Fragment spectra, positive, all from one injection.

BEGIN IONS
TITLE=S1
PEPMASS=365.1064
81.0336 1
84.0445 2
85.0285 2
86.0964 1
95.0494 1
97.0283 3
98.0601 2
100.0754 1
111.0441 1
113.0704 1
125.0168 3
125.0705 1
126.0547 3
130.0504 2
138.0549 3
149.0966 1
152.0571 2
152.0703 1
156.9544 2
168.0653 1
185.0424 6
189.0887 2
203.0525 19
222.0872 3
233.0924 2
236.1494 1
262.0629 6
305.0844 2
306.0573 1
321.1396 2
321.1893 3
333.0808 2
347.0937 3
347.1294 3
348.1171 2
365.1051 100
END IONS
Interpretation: Precursor loses C6H10O5 to 203.0525, C6H12O6 to 185.0424. Best ion formula, uncertain: C12H22NaO11+. It comes off at 40 s.

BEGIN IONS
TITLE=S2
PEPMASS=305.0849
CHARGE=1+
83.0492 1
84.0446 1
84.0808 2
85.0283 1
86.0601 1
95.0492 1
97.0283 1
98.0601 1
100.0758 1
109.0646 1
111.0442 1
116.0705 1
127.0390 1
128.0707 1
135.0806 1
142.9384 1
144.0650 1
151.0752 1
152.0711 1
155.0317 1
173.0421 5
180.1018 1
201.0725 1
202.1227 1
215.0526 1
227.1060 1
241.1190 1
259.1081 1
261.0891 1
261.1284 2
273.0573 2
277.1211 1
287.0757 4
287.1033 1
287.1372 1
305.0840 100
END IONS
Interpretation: Precursor loses C5H8O4 to 173.0421. Fragments with one fitting formula: 128.0707 C6H10NO2+, 85.0283 C4H5O2+, 84.0808 C5H10N+. Often a marker: 84.0808 (lysine or pipecolate immonium); isomers are possible. Formula: undetermined. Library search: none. It comes off at 41 s.

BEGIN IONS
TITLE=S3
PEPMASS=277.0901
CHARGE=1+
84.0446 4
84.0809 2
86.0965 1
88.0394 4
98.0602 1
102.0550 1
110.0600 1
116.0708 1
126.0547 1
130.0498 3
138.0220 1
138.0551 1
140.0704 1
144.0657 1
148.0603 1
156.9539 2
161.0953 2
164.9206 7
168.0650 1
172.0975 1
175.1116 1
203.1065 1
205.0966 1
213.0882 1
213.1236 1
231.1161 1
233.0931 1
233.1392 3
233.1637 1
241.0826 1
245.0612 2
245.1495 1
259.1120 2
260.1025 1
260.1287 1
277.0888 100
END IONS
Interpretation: Fragments with one fitting formula: 130.0498 C5H8NO3+, 88.0394 C3H6NO2+, 84.0446 C4H6NO+. Often a marker: 84.0446 (glutamate or glutamine fragment); isomers are possible. Formula: undetermined. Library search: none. It comes off at 41 s.

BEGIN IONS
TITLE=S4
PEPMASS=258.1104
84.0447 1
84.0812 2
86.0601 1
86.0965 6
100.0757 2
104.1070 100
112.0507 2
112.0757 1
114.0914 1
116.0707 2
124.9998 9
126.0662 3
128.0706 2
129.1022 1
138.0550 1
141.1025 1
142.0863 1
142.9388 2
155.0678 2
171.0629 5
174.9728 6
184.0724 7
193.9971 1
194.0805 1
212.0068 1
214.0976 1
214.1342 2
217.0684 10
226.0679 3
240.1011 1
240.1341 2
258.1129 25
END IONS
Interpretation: Fragments with one fitting formula: 104.1070 C5H14NO+, 86.0965 C5H12N+. Often a marker: 104.1070 (choline); isomers are possible. Ranked ion formulas (unconfirmed): C8H21NO6P+ (score 0.65, explains 50%). The first would be C8H20NO6P as [M+H]+. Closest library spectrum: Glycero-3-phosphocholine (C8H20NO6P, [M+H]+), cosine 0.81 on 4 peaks; too weak to name it. It comes off at 41 s.

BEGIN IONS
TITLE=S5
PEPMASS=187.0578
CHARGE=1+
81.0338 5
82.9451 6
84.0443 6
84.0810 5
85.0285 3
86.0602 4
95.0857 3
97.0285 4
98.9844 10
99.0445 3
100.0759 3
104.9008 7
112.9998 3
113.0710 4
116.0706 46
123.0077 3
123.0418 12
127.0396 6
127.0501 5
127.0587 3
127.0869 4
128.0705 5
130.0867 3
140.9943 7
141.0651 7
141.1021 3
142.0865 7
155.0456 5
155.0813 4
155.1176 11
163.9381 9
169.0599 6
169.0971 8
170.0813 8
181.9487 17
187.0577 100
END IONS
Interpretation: Precursor loses CH2O2 + H2O to 123.0418. Fragments with one fitting formula: 127.0501 C5H7N2O2+, 113.0710 C5H9N2O+, 84.0443 C4H6NO+. Formula: undetermined. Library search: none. It comes off at 42 s.

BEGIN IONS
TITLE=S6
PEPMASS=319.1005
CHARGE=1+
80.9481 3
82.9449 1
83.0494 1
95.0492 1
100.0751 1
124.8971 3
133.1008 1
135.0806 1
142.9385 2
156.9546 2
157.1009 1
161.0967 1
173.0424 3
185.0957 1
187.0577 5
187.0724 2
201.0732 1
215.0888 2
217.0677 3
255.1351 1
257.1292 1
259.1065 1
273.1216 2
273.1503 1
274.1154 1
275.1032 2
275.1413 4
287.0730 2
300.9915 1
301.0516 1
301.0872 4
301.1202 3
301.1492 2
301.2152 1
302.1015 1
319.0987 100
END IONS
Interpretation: Precursor loses CH4O to 287.0730, C5H8O4 to 187.0577, C6H10O4 to 173.0424. Fragments with one fitting formula: 157.1009 C12H13+, 135.0806 C9H11O+, 95.0492 C6H7O+. Formula: undetermined. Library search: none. It comes off at 43 s.

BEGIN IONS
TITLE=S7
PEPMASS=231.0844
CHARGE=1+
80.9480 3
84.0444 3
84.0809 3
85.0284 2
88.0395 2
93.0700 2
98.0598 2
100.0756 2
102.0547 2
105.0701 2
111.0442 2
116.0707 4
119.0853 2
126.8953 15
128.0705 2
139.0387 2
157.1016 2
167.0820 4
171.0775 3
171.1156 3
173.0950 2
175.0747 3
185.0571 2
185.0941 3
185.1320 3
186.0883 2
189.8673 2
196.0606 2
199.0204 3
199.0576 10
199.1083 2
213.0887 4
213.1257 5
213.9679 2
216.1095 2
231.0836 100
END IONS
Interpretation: Precursor loses CH4O to 199.0576. Fragments with one fitting formula: 98.0598 C5H8NO+, 84.0809 C5H10N+, 84.0444 C4H6NO+. Often a marker: 84.0809 (lysine or pipecolate immonium), 84.0444 (glutamate or glutamine fragment); isomers are possible. Formula: undetermined. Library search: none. It comes off at 43 s.

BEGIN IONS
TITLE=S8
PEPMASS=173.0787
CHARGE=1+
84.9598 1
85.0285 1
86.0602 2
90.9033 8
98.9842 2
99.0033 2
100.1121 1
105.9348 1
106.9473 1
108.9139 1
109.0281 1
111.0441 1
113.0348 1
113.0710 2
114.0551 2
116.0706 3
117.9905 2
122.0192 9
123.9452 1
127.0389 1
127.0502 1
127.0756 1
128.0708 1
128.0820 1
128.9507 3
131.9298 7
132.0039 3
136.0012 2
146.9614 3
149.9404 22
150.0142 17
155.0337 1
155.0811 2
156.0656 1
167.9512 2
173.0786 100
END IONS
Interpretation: Best ion formula, uncertain: C6H14NaO4+. This spectrum alone may not be enough to confirm it. It comes off at 44 s.

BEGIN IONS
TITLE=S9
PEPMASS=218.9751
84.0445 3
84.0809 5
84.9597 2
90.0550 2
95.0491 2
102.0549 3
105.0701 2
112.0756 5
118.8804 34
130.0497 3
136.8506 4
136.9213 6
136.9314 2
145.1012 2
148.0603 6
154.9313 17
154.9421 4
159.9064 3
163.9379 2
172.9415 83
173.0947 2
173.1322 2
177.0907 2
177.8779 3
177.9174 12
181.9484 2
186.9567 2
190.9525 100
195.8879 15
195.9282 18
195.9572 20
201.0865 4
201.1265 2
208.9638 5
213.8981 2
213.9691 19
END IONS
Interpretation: Reads as inorganic or metal-containing ion. It comes off at 46 s.

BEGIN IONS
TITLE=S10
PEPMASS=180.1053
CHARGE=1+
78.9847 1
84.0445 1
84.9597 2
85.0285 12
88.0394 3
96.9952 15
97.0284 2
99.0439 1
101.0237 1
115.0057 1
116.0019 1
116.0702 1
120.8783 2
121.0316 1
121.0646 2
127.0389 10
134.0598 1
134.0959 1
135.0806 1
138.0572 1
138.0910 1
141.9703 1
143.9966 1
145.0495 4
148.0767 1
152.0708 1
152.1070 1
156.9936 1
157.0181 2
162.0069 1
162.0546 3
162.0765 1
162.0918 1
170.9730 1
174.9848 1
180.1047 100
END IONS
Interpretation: Formula: undetermined. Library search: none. It comes off at 50 s.

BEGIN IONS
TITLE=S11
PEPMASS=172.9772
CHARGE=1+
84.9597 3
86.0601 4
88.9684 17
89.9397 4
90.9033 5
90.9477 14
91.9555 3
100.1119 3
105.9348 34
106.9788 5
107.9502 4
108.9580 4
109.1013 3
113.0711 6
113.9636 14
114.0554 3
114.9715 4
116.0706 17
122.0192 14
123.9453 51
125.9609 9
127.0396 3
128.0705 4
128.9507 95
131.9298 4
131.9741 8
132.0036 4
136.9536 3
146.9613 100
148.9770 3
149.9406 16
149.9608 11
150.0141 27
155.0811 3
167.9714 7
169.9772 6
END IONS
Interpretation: Reads as inorganic or metal-containing ion. It comes off at 51 s.

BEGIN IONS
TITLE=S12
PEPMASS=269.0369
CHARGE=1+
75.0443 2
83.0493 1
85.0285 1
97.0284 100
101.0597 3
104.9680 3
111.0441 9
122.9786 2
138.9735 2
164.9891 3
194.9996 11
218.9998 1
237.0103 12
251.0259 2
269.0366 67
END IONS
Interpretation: Precursor loses CH4O to 237.0103. Ranked ion formulas (unconfirmed): C16H10ClO2+ (score 0.19, explains 82%). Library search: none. It comes off at 52 s.

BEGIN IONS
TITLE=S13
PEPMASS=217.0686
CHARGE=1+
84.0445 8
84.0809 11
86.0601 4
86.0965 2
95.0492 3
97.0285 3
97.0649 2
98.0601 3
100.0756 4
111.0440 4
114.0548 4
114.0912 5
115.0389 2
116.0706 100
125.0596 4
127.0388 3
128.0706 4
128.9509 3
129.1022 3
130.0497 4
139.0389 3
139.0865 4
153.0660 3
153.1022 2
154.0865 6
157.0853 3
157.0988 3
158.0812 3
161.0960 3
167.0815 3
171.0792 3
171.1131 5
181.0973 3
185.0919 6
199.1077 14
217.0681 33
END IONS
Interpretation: Fragments with one fitting formula: 84.0445 C4H6NO+. Formula: undetermined. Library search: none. It comes off at 54 s.

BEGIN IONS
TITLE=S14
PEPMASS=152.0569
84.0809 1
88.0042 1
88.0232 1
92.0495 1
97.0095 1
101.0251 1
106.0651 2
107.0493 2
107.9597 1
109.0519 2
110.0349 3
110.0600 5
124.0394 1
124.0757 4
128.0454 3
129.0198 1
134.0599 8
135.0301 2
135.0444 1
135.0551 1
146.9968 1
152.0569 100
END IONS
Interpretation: Precursor loses NH3 to 135.0301, HNCO to 109.0519. Fragments: 135.0301 C5H3N4O+, 110.0349 C4H4N3O+. Composition C5H6N5O+; not identified further. It comes off at 55 s.

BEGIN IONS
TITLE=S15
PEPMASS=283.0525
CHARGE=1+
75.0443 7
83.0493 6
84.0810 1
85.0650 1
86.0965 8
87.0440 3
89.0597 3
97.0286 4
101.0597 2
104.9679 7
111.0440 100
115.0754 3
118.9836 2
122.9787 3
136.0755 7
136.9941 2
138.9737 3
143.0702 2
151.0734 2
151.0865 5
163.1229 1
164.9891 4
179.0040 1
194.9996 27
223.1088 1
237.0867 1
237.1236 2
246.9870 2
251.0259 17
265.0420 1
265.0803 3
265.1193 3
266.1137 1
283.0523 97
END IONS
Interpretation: Precursor loses CH4O to 251.0259. Fragments with one fitting formula: 83.0493 C5H7O+, 75.0443 C3H7O2+. Formula: undetermined. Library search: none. It comes off at 56 s.

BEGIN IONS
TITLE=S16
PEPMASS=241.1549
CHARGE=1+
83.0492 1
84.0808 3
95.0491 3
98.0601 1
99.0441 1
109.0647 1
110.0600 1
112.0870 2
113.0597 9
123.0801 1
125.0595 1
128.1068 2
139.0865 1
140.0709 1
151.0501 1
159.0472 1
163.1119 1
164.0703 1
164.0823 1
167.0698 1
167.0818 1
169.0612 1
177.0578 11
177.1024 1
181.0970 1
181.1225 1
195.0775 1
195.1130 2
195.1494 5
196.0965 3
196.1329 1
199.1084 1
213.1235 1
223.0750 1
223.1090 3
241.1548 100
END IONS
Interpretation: Precursor loses C2H7N to 196.0965, CH2O2 to 195.1494, C2H6O to 195.1130. Fragments with one fitting formula: 113.0597 C6H9O2+, 95.0491 C6H7O+, 84.0808 C5H10N+. Often a marker: 84.0808 (lysine or pipecolate immonium); isomers are possible. Formula: undetermined. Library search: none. It comes off at 56 s.

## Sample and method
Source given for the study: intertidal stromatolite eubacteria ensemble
MS platform: Q Exactive
Setting: stromatolite barrage pool
Extract: methanol (100%)
Site: S2
Method: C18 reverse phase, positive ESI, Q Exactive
Material: pool water (dissolved organic matter)
Study: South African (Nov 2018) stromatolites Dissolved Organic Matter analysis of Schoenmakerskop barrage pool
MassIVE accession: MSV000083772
